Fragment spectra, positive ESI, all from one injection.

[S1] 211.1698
	109.1017:100 <C8H13+>
	123.0809:39 <C8H11O+ (C5H12O lost)>
	151.1126:38 <C10H15O+ (C3H8O lost)>
	135.1173:34 <C10H15+ (C3H8O2 lost)>
	95.0856:29 <C7H11+>
	107.0853:29 <C8H11+>
	137.0970:26 <C9H13O+ (C4H10O lost)>
	109.0655:23 <C7H9O+>
	133.1012:20 <C10H13+ (C3H10O2 lost)>
	81.0707:19 <C6H9+>
	105.0705:17 <C8H9+>
	119.0853:17
	123.1162:13 <C9H15+ (C4H8O2 lost)>
	151.1492:13 <C11H19+ (C2H4O2 lost)>
	93.0702:12 <C7H9+>
	121.1014:12 <C9H13+ (C4H10O2 lost)>
	193.1579:8
	91.0546:8 <C7H7+>
	131.0845:8
	135.0803:7
	95.0499:6 <C6H7O+>
	110.1045:6
ID: Likely formula C13H22O2 ([M+H]+, ion C13H23O2+). Confidence 0.80. Elutes at 276 s.

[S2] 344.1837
	344.1839:100 <precursor>
	198.1859:17 <C12H24NO+>
	133.1009:7 <C10H13+>
	105.0318:6 <C5H6NaO+>
	139.1112:5 <C9H15O+>
	149.0950:5
	163.0765:4 <C10H11O2+>
	137.0594:4 <C8H9O2+>
	93.0696:4 <C7H9+>
	273.1879:4
	105.0697:4 <C8H9+>
	291.2006:4
	233.0601:3
	314.1773:3
	95.0490:3 <C6H7O+>
	173.1350:3
	111.0828:3
ID: Ion formula probably C18H27NNaO4+. Confidence 0.52. Elutes at 278 s.

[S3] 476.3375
	124.1125:100 <C8H14N+>
	476.3371:48 <precursor>
	142.1234:36 <C8H16NO+>
	125.1170:12
	238.1432:9
	239.1490:6
	458.3269:6 <C28H44NO4+ (H2O lost)>
	143.1266:4
	96.0822:4
	459.3297:3
	93.0704:3
	152.0573:3
	140.1084:2
ID: Likely formula C28H45NO5 ([M+H]+, ion C28H46NO5+). Confidence 0.75. Elutes at 279 s.

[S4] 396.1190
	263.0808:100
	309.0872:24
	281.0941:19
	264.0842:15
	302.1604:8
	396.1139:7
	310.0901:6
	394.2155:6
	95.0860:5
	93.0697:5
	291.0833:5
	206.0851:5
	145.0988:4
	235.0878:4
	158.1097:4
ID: Likely formula C20H17N3O6 ([M+H]+, ion C20H18N3O6+). Elutes at 280 s.

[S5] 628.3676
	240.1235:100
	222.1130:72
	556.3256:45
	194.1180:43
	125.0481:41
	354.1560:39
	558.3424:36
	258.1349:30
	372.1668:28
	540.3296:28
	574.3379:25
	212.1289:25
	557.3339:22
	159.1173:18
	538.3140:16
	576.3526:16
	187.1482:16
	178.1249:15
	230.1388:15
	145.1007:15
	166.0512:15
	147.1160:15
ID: Mass differences fit 3 H2O to 574.3379. By mass alone: 159.1173 C12H15+. Elutes at 283 s.

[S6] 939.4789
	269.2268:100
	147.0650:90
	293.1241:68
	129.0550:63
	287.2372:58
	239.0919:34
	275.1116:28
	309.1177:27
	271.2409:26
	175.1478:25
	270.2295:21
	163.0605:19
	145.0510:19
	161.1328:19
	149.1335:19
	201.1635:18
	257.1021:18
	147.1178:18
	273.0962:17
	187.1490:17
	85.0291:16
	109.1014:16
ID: By mass alone: 163.0605 C6H11O5+, 161.1328 C12H17+, 145.0510 C7H5N4+, 129.0550 C6H9O3+, 109.1014 C8H13+, 85.0291 C4H5O2+. Elutes at 288 s.

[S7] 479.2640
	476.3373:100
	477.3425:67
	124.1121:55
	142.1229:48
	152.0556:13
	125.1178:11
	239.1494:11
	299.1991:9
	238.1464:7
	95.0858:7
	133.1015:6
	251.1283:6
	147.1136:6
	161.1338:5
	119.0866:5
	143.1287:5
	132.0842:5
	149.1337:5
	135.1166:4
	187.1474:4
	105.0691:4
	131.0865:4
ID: By mass alone: 147.1136 C6H15N2O2+, 142.1229 C8H16NO+, 133.1015 C10H13+, 124.1121 C8H14N+, 95.0858 C7H11+. Elutes at 289 s.

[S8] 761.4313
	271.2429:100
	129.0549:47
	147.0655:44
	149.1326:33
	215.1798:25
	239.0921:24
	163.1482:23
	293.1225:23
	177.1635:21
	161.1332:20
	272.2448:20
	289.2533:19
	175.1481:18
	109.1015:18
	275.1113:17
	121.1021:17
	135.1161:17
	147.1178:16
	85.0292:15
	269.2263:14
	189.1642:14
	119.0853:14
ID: By mass alone: 163.1482 C12H19+, 161.1332 C12H17+, 149.1326 C11H17+, 147.0655 C6H11O4+, 129.0549 C6H9O3+, 119.0853 C9H11+, 109.1015 C8H13+, 85.0292 C4H5O2+. Elutes at 296 s.

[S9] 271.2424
	223.0873:100
	119.0860:65 <C9H11+>
	145.1008:57 <C11H13+>
	159.1178:56 <C12H15+>
	185.0709:50
	105.0704:49 <C8H9+>
	147.1165:48 <C11H15+>
	133.1018:41 <C10H13+>
	161.1324:40 <C12H17+>
	173.1344:39
	271.2430:35 <precursor>
	121.1028:33
	109.1020:33 <C8H13+>
	269.2267:33
	157.1021:32 <C12H13+>
	175.1485:32 <C13H19+ (C7H12 lost)>
	215.1768:31
	93.0708:30 <C7H9+>
	143.0852:30 <C11H11+>
	131.0868:25 <C10H11+>
	95.0860:24 <C7H11+>
	135.1178:24 <C10H15+>
ID: Composition C20H31+; not identified further. Confidence 1.00. Elutes at 301 s.

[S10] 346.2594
	275.2019:100 <C18H27O2+ (H9NO3 lost)>
	133.1015:99 <C10H13+>
	121.1021:97 <C9H13+>
	147.1177:86 <C11H15+>
	107.0862:67 <C8H11+>
	93.0707:66 <C7H9+>
	119.0861:64 <C9H11+>
	235.1708:58
	135.1174:54 <C10H15+>
	105.0703:52 <C8H9+>
	109.1006:51 <C8H13+>
	95.0864:50 <C7H11+>
	149.1321:43 <C11H17+>
	131.0859:43 <C10H11+>
	195.1380:40
	91.0547:38 <C7H7+>
	159.1178:37 <C12H15+>
	173.1337:37 <C13H17+>
	81.0707:36 <C6H9+>
	145.1018:34 <C11H13+>
	149.0966:33 <C10H13O+>
	135.0803:27 <C9H11O+>
ID: Likely formula C18H32O5 ([M+NH4]+, ion C18H36NO5+). Class: Fatty Acyls. Confidence 0.89. Elutes at 304 s.

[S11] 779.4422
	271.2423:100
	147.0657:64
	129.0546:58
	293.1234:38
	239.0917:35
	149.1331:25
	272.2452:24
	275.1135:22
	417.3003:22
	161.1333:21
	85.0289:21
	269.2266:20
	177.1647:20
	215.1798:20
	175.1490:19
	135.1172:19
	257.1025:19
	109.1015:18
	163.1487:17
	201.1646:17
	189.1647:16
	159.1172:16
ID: By mass alone: 163.1487 C12H19+, 161.1333 C12H17+, 159.1172 C12H15+, 149.1331 C11H17+, 147.0657 C6H11O4+, 135.1172 C10H15+, 129.0546 C6H9O3+, 109.1015 C8H13+, 85.0289 C4H5O2+. Elutes at 309 s.

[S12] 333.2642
	149.0595:100
	95.0857:69 <C7H11+>
	279.2325:56 <C18H31O2+ (3 H2O lost)>
	135.1166:44 <C10H15+>
	261.2208:41 <C18H29O+ (H8O4 lost)>
	107.0852:41 <C8H11+>
	121.1011:39 <C9H13+>
	109.1018:38 <C8H13+>
	81.0706:35 <C6H9+>
	105.0341:31 <C7H5O+>
	123.1178:21 <C9H15+>
	93.0711:20
	161.1330:19 <C12H17+>
	147.1160:18
	133.0997:15
	137.1337:15 <C10H17+>
	159.1176:14 <C12H15+>
	243.2095:14
	149.1327:14 <C11H17+>
	97.1008:13 <C7H13+>
	119.0845:12
	173.1318:12
ID: Likely formula C18H36O5 ([M+H]+, ion C18H37O5+). Confidence 0.95. Elutes at 309 s.

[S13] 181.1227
	107.0858:100 <C8H11+ (C3H6O2 lost)>
	135.1171:95 <C10H15+ (CH2O2 lost)>
	163.1115:57 <C11H15O+ (H2O lost)>
	93.0702:56 <C7H9+ (C4H8O2 lost)>
	121.1014:50 <C9H13+ (C2H4O2 lost)>
	181.1225:44 <precursor>
	105.0702:41 <C8H9+ (C3H8O2 lost)>
	91.0551:38 <C7H7+ (C4H10O2 lost)>
	145.1018:33 <C11H13+ (2 H2O lost)>
	119.0858:26 <C9H11+ (C2H6O2 lost)>
	121.0644:26 <C8H9O+ (C3H8O lost)>
	105.0449:19
	79.0560:18
	139.0761:17 <C8H11O2+ (C3H6 lost)>
	95.0864:16 <C7H11+ (C4H6O2 lost)>
	130.0780:13 <C10H10+•>
	81.0707:11 <C6H9+>
	119.0610:11
	95.0496:10 <C6H7O+ (C5H10O lost)>
	123.0816:9 <C8H11O+ (C3H6O lost)>
	120.0926:9
	135.0817:8
ID: [M+H]+ of C11H16O2, probably Dihydroactinidiolide, CC1(C)CCCC2(C)OC(=O)C=C12. Class: Benzofurans. Confidence 0.80. Elutes at 312 s.
Ranked candidates for C11H16O2 [M+H]+: Dihydroactinidiolide, CC1(C)CCCC2(C)OC(=O)C=C12, p=0.80; none of these, p=0.20

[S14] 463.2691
	255.2115:100 <C19H27+>
	283.2072:76 <C20H27O+>
	124.1123:65
	159.1165:49 <C12H15+>
	189.1656:39
	161.1336:36 <C12H17+>
	145.1019:34 <C11H13+>
	152.0554:34
	147.1178:34 <C11H15+>
	201.1654:31
	121.1016:31 <C9H13+>
	107.0860:31 <C8H11+>
	265.1961:28 <C20H25+>
	199.1489:28 <C15H19+>
	227.1803:28 <C17H23+>
	119.0852:27 <C9H11+>
	209.1329:26 <C16H17+>
	133.1010:26 <C10H13+>
	157.1014:24 <C12H13+>
	149.1337:24 <C11H17+>
	187.1484:23 <C14H19+>
	460.2909:21
ID: Ion formula probably C26H39O7+. Confidence 0.50. Elutes at 321 s.

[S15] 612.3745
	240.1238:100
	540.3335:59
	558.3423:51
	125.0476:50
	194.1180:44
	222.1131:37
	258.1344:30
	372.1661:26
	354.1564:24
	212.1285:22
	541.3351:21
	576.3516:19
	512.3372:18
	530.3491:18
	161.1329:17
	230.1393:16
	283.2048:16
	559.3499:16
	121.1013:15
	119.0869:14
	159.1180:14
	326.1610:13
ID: Mass differences fit 3 H2O to 558.3423. By mass alone: 161.1329 C12H17+, 121.1013 C9H13+. Elutes at 329 s.

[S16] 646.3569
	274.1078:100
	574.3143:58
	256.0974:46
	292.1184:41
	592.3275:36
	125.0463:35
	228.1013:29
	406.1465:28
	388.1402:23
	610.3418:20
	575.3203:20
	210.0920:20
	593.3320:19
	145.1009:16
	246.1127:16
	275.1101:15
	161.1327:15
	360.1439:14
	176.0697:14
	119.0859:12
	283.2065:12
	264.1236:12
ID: By mass alone: 161.1327 C12H17+, 145.1009 C11H13+, 119.0859 C9H11+. Elutes at 334 s.

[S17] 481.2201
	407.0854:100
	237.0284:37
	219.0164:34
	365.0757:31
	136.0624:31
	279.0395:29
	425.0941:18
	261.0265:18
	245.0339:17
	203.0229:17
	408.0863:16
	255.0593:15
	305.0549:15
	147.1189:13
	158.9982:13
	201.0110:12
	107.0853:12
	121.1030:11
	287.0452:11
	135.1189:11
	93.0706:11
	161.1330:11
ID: By mass alone: 161.1330 C12H17+, 107.0853 C8H11+, 93.0706 C7H9+. Elutes at 334 s.

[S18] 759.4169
	271.2419:100 <C20H31+>
	417.3008:86 <C26H41O4+>
	129.0553:70 <C6H9O3+>
	269.2266:70 <C20H29+>
	147.0653:68 <C6H11O4+>
	145.0497:58 <C6H9O4+>
	161.1332:47 <C12H17+>
	399.2898:45 <C26H39O3+>
	149.1329:41 <C11H17+>
	159.1168:40 <C12H15+>
	215.1795:39 <C16H23+>
	381.2800:36 <C26H37O2+>
	109.1016:33 <C8H13+>
	135.1173:32 <C10H15+>
	175.1473:31
	201.1632:31 <C15H21+>
	163.1487:30 <C12H19+>
	147.1155:29
	119.0864:29 <C9H11+>
	85.0278:28 <C4H5O2+>
	127.0400:28 <C6H7O3+>
	213.1649:25 <C16H21+>
ID: Likely formula C38H62O15 ([M+H]+, ion C38H63O15+). Class: Prenol lipids. Confidence 0.85. Elutes at 336 s.

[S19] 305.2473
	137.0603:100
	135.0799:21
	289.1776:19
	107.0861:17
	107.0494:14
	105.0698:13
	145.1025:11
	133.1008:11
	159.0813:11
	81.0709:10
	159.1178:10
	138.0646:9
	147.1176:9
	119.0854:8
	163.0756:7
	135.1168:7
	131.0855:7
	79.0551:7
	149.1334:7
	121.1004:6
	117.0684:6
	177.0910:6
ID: Tentative formulas, best first: C20H33O2+ (score 0.55, explains 63%). Under C20H33O2+: main product ions: 177.0910 C11H13O2+, 163.0756 C10H11O2+, 159.1178 C12H15+, 159.0813 C11H11O+, 149.1334 C11H17+, 147.1176 C11H15+, 137.0603 C8H9O2+, 135.1168 C10H15+, 135.0799 C9H11O+, 133.1008 C10H13+, 131.0855 C10H11+, 121.1004 C9H13+, 119.0854 C9H11+, 107.0861 C8H11+, 107.0494 C7H7O+, 105.0698 C8H9+, 81.0709 C6H9+, 79.0551 C6H7+. Elutes at 355 s.

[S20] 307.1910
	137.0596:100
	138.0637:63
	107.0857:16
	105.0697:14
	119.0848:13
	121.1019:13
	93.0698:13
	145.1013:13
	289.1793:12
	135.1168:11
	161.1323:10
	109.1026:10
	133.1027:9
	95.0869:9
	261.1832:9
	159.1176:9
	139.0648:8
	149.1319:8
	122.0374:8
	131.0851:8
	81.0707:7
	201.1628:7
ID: Mass differences fit C6H10O4 to 161.1323. By mass alone: 161.1323 C12H17+, 159.1176 C12H15+, 145.1013 C11H13+, 135.1168 C10H15+, 121.1019 C9H13+, 107.0857 C8H11+, 105.0697 C8H9+, 93.0698 C7H9+, 81.0707 C6H9+. Elutes at 356 s.

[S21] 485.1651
	177.0552:100 <C10H9O3+>
	149.1323:58 <C11H17+>
	303.2312:49
	121.1018:36 <C9H13+>
	135.1166:28 <C10H15+>
	145.0286:26 <C9H5O2+>
	163.1490:22 <C12H19+>
	257.2271:16
	93.0706:15 <C7H9+>
	203.1787:14
	107.0856:13 <C8H11+>
	145.0493:13 <C6H9O4+>
	161.1328:12 <C12H17+>
	95.0866:12 <C7H11+>
	109.1008:12 <C8H13+>
	229.1952:12 <C17H25+>
	147.1163:11 <C11H15+>
	127.0395:9 <C6H7O3+>
	159.1166:9 <C12H15+>
	123.1185:9
	178.0576:8
	201.1653:8
ID: Composition C22H29O12+; not identified further. A better scan would help confirm this. Confidence 0.96. Elutes at 358 s.

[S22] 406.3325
	193.1230:100 <C12H17O2+>
	406.3326:22 <precursor>
	347.2557:21
	121.1019:16 <C9H13+>
	107.0867:15 <C8H11+>
	147.1166:14 <C11H15+>
	348.2634:12
	139.0755:10 <C8H11O2+>
	149.0914:10
	119.0875:9
	194.1217:9
	229.1952:9 <C17H25+>
	113.0613:9
	161.1335:9 <C12H17+>
	133.1075:8
	81.0707:8 <C6H9+>
	93.0734:7
	329.2493:7 <C22H33O2+ (C3H11NO lost)>
	145.1006:7 <C11H13+>
	159.1172:6 <C12H15+>
	105.0723:6
	135.1174:5 <C10H15+>
ID: Ion formula probably C25H44NO3+. Confidence 0.89. Elutes at 361 s.

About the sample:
Source given for the study: food metagenome
Instrument: maXis
Preparation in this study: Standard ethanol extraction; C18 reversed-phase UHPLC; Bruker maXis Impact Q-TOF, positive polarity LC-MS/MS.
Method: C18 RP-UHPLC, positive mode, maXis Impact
Material: grape
Extract: ethanol
Dataset: GFOP - Food - Plate12 fruit vegetable
MassIVE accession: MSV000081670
